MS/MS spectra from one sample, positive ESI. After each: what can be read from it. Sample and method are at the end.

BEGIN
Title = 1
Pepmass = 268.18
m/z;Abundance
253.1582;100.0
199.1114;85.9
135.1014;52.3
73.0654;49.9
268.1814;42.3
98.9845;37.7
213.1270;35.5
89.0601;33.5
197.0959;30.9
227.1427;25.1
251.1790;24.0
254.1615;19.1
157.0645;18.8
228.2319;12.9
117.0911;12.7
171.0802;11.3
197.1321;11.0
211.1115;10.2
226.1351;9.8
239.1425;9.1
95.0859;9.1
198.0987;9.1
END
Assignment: Small ions: 117.0911 C6H13O2+, 95.0859 C7H11+. RT = 3066 s

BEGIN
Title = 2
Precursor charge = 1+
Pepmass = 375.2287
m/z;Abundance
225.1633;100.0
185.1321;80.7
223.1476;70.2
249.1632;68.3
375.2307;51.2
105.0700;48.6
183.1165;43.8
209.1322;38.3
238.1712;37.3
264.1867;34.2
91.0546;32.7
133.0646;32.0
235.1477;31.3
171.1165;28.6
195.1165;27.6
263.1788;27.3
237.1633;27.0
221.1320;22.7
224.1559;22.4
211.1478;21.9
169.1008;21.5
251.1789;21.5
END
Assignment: Probably not a sample metabolite as such: calcium adduct ion, CaC17H37NO5+. Estimated probability 0.59. RT = 3061 s

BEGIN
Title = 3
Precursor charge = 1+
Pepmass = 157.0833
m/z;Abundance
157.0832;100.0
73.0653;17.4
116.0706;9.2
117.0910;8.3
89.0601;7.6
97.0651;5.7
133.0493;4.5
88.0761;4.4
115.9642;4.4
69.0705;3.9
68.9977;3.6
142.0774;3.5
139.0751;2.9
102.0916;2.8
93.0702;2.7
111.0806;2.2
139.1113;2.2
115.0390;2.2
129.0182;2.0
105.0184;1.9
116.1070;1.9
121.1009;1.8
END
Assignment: Small ions: 117.0910 C6H13O2+, 116.0706 C5H10NO2+, 89.0601 C4H9O2+, 88.0761 C4H10NO+. RT = 3065 s

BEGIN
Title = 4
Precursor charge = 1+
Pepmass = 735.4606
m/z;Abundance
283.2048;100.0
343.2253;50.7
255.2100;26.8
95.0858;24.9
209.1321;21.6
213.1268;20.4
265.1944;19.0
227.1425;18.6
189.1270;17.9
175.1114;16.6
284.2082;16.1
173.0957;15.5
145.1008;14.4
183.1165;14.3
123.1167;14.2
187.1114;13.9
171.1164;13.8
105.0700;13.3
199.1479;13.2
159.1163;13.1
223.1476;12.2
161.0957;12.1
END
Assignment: Small ions: 171.1164 C13H15+, 161.0957 C11H13O+, 159.1163 C12H15+, 145.1008 C11H13+, 123.1167 C9H15+, 105.0700 C8H9+, 95.0858 C7H11+. RT = 3063 s

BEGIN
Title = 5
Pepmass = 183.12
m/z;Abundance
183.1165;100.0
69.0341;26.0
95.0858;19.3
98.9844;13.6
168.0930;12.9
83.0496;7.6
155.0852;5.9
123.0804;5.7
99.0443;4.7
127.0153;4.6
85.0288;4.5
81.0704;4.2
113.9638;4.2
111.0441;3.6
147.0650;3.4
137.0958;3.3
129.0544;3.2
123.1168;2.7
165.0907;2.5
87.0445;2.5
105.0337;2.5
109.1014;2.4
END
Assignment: Small ions: 123.1168 C9H15+, 109.1014 C8H13+, 95.0858 C7H11+. RT = 3060 s

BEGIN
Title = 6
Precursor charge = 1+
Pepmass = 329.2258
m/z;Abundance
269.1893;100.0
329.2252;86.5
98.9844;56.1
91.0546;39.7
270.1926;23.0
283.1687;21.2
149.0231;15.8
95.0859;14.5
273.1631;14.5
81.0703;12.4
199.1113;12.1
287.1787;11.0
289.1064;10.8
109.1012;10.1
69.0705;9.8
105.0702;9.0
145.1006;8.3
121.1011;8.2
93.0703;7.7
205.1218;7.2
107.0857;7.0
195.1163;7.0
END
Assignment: Small ions: 145.1006 C11H13+, 121.1011 C9H13+, 109.1012 C8H13+, 107.0857 C8H11+, 105.0702 C8H9+, 95.0859 C7H11+, 91.0546 C7H7+. RT = 3065 s

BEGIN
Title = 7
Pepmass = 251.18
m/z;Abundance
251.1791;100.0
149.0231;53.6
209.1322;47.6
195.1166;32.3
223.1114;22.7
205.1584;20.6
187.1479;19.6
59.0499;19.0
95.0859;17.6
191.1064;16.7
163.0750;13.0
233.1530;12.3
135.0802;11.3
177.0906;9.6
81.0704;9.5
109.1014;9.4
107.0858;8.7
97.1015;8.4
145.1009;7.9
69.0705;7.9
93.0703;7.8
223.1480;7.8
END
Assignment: Small ions: 145.1009 C11H13+, 107.0858 C8H11+, 95.0859 C7H11+. RT = 3066 s

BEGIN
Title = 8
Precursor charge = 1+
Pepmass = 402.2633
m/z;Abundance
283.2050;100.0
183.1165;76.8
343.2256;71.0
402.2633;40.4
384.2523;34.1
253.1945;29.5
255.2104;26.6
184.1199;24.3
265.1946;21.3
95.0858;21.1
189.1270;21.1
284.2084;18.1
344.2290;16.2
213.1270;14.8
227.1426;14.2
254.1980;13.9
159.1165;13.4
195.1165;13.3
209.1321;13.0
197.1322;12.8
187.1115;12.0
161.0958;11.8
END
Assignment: Small ions: 159.1165 C12H15+, 95.0858 C7H11+. RT = 3066 s

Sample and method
Organism or sample type: Aspergillus wentii
Mass spectrometer: Q Exactive
Study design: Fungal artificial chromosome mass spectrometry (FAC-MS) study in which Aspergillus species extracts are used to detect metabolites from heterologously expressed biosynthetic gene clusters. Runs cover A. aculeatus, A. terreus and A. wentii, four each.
Data set: FAC-MS A terreus
